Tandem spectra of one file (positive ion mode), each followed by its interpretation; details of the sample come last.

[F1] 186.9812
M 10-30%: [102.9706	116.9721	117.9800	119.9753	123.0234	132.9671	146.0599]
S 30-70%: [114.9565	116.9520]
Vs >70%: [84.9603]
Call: Reads as inorganic or metal-containing ion. Retention time: 5.7 min.

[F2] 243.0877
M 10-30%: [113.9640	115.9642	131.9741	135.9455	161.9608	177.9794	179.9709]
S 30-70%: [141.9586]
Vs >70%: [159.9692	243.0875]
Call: No confident formula. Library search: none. Retention time: 5.7 min.

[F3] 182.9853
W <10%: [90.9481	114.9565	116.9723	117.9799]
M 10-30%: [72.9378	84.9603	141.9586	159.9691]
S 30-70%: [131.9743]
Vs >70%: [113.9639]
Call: Reads as inorganic or metal-containing ion. Retention time: 5.9 min.

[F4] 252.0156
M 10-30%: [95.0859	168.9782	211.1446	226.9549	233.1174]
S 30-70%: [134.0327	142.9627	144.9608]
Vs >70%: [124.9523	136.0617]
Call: No confident formula. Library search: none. Retention time: 5.5 min.

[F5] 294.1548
W <10%: [158.9649]
M 10-30%: [124.9526	155.0703 [C8H11O3+]	173.0814 [C8H13O4+]	270.9540	272.9515]
S 30-70%: [90.9771	105.0549 [C4H9O3+]]
Vs >70%: [69.0342 [C4H5O+]	87.0446 [C4H7O2+]]
Call: [M+NH4]+ of C12H20O7; a weak lead is 3R-[3R-(3R-Hydroxybutyryloxy)-butyryloxy)buteric acid, CC(O)CC(=O)OC(C)CC(=O)OC(C)CC(=O)O or something close to it. Retention time: 5.6 min.
Ranked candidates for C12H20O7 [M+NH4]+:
  3R-[3R-(3R-Hydroxybutyryloxy)-butyryloxy)buteric acid, CC(O)CC(=O)OC(C)CC(=O)OC(C)CC(=O)O (29%)
  other (71%)

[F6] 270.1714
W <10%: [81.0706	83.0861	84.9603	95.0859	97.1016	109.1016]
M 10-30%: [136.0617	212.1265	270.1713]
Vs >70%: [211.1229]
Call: Tentative formulas, best first: C15H20N5+ 0.71. Top candidate: [M+H]+ of C15H19N5. Assuming C15H20N5+: peaks explained: 211.1229 C14H15N2+, 136.0617 C5H6N5+, 109.1016 C8H13+, 95.0859 C7H11+, 83.0861 C6H11+, 81.0706 C6H9+. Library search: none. Retention time: 5.7 min.

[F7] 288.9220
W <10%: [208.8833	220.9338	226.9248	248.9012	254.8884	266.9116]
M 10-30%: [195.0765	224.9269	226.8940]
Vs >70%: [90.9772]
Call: Reads as inorganic or metal-containing ion. Retention time: 5.5 min.

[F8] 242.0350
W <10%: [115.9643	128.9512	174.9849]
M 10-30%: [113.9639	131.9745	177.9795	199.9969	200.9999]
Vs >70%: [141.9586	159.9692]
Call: Reads as inorganic or metal-containing ion. Retention time: 5.8 min.

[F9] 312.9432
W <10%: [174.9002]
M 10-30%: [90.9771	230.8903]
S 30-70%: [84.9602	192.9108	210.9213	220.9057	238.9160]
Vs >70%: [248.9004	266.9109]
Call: Reads as inorganic or metal-containing ion. Retention time: 5.5 min.

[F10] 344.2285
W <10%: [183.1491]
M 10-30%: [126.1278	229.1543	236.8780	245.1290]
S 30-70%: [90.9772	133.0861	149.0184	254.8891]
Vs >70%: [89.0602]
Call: [M+NH4]+ of C14H30O8, probably heptaethylene glycol, OCCOCCOCCOCCOCCOCCOCCO. Much of the strong signal is not assigned to this ion. Retention time: 5.5 min.

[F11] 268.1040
M 10-30%: [81.0705 [C6H9+]	90.9772	95.0861 [C7H11+]	121.1014	149.0189	220.9068	222.0857]
S 30-70%: [152.0564 [C5H6N5O+]]
Vs >70%: [136.0617 [C5H6N5+]	211.1230]
Call: Best ion formula, uncertain: C10H14N5O4+. This spectrum alone may not be enough to confirm it. Retention time: 5.9 min.
Ranked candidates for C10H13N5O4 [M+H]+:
  Adenosine, Nc1ncnc2c1ncn2C1OC(CO)C(O)C1O (49%)
  other (51%)

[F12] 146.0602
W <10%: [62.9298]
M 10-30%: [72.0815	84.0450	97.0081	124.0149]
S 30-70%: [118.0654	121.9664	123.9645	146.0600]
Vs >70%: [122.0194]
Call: The ion is C9H8NO+. Much of the strong signal is not assigned to this ion. Retention time: 5.8 min.

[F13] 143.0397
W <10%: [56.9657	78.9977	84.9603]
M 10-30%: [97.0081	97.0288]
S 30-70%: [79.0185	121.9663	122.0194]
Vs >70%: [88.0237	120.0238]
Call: No confident formula. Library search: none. Retention time: 5.8 min.

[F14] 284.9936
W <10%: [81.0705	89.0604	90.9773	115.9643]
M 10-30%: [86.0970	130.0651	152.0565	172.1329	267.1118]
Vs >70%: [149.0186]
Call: Fragments with one fitting formula: 81.0705 C6H9+. No confident formula. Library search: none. Retention time: 5.6 min.

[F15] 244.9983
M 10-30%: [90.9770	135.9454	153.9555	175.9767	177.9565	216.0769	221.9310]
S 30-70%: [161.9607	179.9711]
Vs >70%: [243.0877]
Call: Reads as inorganic or metal-containing ion. Retention time: 5.7 min.

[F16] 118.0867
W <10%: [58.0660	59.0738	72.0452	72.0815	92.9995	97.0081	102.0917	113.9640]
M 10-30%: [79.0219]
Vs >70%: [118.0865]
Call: Best ion formula, uncertain: C5H12NO2+. Retention time: 5.7 min.

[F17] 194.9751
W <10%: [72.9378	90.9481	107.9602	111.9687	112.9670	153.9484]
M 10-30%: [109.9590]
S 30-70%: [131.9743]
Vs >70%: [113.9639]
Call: Reads as inorganic or metal-containing ion. Retention time: 5.5 min.

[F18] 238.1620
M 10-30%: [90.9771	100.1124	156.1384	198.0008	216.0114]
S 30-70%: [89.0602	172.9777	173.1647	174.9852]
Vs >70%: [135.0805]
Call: Fragments with one fitting formula: 173.1647 C9H21N2O+, 100.1124 C6H14N+. No confident formula. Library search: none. Retention time: 5.6 min.

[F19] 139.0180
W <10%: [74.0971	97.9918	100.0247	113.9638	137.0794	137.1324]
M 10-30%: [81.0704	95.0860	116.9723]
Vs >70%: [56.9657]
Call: No confident formula. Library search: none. Retention time: 5.9 min.

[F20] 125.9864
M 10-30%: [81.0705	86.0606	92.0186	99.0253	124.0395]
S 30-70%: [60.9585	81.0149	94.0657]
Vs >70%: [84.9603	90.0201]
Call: No confident formula. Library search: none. Retention time: 5.8 min.

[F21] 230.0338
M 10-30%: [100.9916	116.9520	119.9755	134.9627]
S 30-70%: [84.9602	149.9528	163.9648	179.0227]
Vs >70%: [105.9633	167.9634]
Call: Precursor loses C5H7NO3 to 100.9916. No confident formula. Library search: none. Retention time: 5.6 min.

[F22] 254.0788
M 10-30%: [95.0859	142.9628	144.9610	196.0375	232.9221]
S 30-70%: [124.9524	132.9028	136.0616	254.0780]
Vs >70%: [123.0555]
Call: Fragments with one fitting formula: 136.0616 C5H6N5+, 123.0555 C6H7N2O+, 95.0859 C7H11+. Often a marker: 136.0616 (protonated adenine); isomers are possible. No confident formula. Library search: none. Retention time: 5.7 min.

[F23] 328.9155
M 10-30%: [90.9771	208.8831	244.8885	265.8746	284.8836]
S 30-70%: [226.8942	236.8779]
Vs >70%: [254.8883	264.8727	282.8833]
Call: Reads as inorganic or metal-containing ion. Retention time: 5.6 min.

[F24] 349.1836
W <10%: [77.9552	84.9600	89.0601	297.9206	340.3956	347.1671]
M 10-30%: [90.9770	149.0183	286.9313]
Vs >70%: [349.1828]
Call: The ion is C14H30NaO8+. Another ion of the same compound would help confirm this. Retention time: 5.5 min.

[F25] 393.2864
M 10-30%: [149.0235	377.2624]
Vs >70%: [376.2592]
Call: Best ion formula, uncertain: C21H37N4O3+. Retention time: 5.8 min.

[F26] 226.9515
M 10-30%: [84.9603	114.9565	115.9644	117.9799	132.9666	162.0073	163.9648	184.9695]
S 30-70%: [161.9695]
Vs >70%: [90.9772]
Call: Reads as inorganic or metal-containing ion. Retention time: 5.8 min.

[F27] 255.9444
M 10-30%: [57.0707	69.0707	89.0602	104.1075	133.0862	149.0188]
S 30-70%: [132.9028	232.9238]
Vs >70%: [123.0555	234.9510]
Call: No confident formula. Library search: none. Retention time: 5.5 min.

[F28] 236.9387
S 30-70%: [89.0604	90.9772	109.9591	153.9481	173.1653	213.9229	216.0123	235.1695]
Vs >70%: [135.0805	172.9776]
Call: No confident formula. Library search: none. Retention time: 5.8 min.

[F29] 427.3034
M 10-30%: [90.9771	141.1133 [C6H13N4+]	195.1500 [C11H19N2O+]	212.1767 [C11H22N3O+]	367.2704 [C19H35N4O3+]	410.2945	427.3039 [C20H39N6O4+ (precursor)]]
Vs >70%: [86.0970 [C5H12N+]	99.0921 [C5H11N2+]	409.2915]
Call: [M+H]+ of C20H38N6O4; a weak lead is leupeptin, CC(=O)NC(CC(C)C)C(=O)NC(CC(C)C)C(=O)NC(C=O)CCCNC(=N)N or something close to it. Class: Carboxylic acids and derivatives. Retention time: 5.6 min.
Ranked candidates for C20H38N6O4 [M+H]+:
  leupeptin, CC(=O)NC(CC(C)C)C(=O)NC(CC(C)C)C(=O)NC(C=O)CCCNC(=N)N (67%)
  other (33%)

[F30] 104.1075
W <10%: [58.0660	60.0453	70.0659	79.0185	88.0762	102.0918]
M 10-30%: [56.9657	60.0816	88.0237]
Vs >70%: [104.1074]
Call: Best ion formula, uncertain: C5H14NO+. This spectrum alone may not be enough to confirm it. Retention time: 5.9 min.

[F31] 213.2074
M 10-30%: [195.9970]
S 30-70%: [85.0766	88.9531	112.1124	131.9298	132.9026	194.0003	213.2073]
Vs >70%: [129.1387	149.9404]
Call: Best ion formula, uncertain: C11H25N4+. This spectrum alone may not be enough to confirm it. Much of the strong signal is not assigned to this ion. Retention time: 5.5 min.

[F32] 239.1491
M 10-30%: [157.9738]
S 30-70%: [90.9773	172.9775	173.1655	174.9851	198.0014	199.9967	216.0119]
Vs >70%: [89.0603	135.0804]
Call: Best ion formula, uncertain: C10H23O6+. Much of the strong signal is not assigned to this ion. Retention time: 5.6 min.

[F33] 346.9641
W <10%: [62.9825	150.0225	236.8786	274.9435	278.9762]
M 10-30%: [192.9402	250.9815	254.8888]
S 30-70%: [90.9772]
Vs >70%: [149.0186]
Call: Reads as inorganic or metal-containing ion. Retention time: 5.7 min.

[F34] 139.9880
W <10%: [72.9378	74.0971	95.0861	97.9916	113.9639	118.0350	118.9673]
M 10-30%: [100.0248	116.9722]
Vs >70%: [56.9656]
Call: Reads as inorganic or metal-containing ion. Retention time: 5.8 min.

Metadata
Source: Streptomyces nojiriensis
MS platform: Q Exactive HF
Study design: Test upload of LC-MS data from Streptomyces nojiriensis, strain JCM3382, with three runs that appear to be replicates.
Strain: JCM3382
Dataset: Test upload 20210730 test Data set
Keywords: none
Accession: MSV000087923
